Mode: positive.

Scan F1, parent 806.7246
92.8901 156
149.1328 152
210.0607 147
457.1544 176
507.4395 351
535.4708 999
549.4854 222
Tentative composition C50H96NO6+.
Peaks: 149.1328 C11H17+; 507.4395 C32H59O4+; 535.4708 C34H63O4+

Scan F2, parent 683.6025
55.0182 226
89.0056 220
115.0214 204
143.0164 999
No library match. Tentative formulas, best first: C42H83O4S+ 0.42. Low-mass fragments fit 55.0182 C3H3O+.

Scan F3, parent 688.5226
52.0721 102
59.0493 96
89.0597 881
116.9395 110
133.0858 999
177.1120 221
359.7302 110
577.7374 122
[M+NH4]+ of C34H70O12; a weak lead is CCCCCCCCCCCCOCCOCCOCCOCCOCCOCCOCCOCCOCCOCCOCCO or something close to it. Likely class: Organooxygen compounds. (p = 0.67).
Peaks: 59.0493 C3H7O+; 89.0597 C4H9O2+; 133.0858 C6H13O3+; 177.1120 C8H17O4+
Candidates for C34H70O12 [M+NH4]+, with the chance of each: CCCCCCCCCCCCOCCOCCOCCOCCOCCOCCOCCOCCOCCOCCOCCO (67%); something else (33%)

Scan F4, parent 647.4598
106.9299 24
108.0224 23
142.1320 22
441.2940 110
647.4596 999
Tentatively Irgafos 168, CC(C)(C)c1ccc(OP(Oc2ccc(C(C)(C)C)cc2C(C)(C)C)Oc2ccc(C(C)(C)C)cc2C(C)(C)C)c(C(C)(C)C)c1 (C42H63O3P, [M+H]+). Likely class: Benzene and substituted derivatives. (p = 0.67).
Candidates for C42H63O3P [M+H]+, with the chance of each: Irgafos 168, CC(C)(C)c1ccc(OP(Oc2ccc(C(C)(C)C)cc2C(C)(C)C)Oc2ccc(C(C)(C)C)cc2C(C)(C)C)c(C(C)(C)C)c1 (67%); tris(2,5-dibutylphenyl) phosphite, CCCCc1ccc(CCCC)c(OP(Oc2cc(CCCC)ccc2CCCC)Oc2cc(CCCC)ccc2CCCC)c1 (3%); tris(2,3-dibutylphenyl) phosphite, CCCCc1cccc(OP(Oc2cccc(CCCC)c2CCCC)Oc2cccc(CCCC)c2CCCC)c1CCCC (3%); something else (27%)

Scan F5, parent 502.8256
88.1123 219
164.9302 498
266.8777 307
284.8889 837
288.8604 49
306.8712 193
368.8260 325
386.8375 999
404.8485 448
Reads as inorganic or metal-containing ion. (p = 0.80).

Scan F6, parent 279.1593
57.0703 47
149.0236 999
Tentatively MEHP, CCCCC(CC)COC(=O)c1ccccc1C(=O)O (C16H22O4, [M+H]+). (p = 0.65).
Peaks: 57.0703 C4H9+; 149.0236 C8H5O3+ (loss of C8H18O)
Candidates for C16H22O4 [M+H]+, with the chance of each: MEHP, CCCCC(CC)COC(=O)c1ccccc1C(=O)O (65%); Octyl hydrogen phthalate, CCCCCCCCOC(=O)c1ccccc1C(=O)O (4%); something else (31%)

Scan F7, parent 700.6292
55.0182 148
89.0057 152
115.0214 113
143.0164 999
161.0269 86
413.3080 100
Tentative composition C42H86NO4S+. (p = 0.58).
Peaks: 55.0182 C3H3O+; 89.0057 C3H5OS+; 115.0214 C5H7OS+; 143.0164 C6H7O2S+; 161.0269 C6H9O3S+
Candidates for C42H82O4S [M+NH4]+, with the chance of each: CC(C)CCCCCCCCCCCCCCCOC(=O)CCSCCC(=O)OCCCCCCCCCCCCCCCC(C)C (20%); octadecyl 3-(3-octadecoxy-3-oxopropyl)sulfanylpropanoate, CCCCCCCCCCCCCCCCCCOC(=O)CCSCCC(=O)OCCCCCCCCCCCCCCCCCC (11%); CCCCCCCCC(CCCCCCCC)COC(=O)CCSCCC(=O)OCC(CCCCCCCC)CCCCCCCC (7%); something else (62%)

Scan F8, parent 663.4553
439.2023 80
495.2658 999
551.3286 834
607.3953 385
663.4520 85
Likely Tris(2,4-di-tert-butylphenyl)phosphate, CC(C)(C)c1ccc(OP(=O)(Oc2ccc(C(C)(C)C)cc2C(C)(C)C)Oc2ccc(C(C)(C)C)cc2C(C)(C)C)c(C(C)(C)C)c1 (C42H63O4P, [M+H]+). Likely class: Organic phosphoric acids and derivatives. (p = 0.80).
Peaks: 439.2023 C26H32O4P+; 495.2658 C30H40O4P+ (loss of C12H24); 551.3286 C34H48O4P+ (loss of C8H16); 663.4520 C42H64O4P+ precursor
Candidates for C42H63O4P [M+H]+, with the chance of each: Tris(2,4-di-tert-butylphenyl)phosphate, CC(C)(C)c1ccc(OP(=O)(Oc2ccc(C(C)(C)C)cc2C(C)(C)C)Oc2ccc(C(C)(C)C)cc2C(C)(C)C)c(C(C)(C)C)c1 (80%); tris(3,5-ditert-butylphenyl) phosphate, CC(C)(C)c1cc(OP(=O)(Oc2cc(C(C)(C)C)cc(C(C)(C)C)c2)Oc2cc(C(C)(C)C)cc(C(C)(C)C)c2)cc(C(C)(C)C)c1 (4%); something else (16%)

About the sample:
Species: Homo sapiens
Mass spectrometer: Thermo Q Exactive Orbitrap
Strain: 22Rv1
Genotype: wild type control
Material: prostate cancer cells
Extract: butanol-methanol 1:1
This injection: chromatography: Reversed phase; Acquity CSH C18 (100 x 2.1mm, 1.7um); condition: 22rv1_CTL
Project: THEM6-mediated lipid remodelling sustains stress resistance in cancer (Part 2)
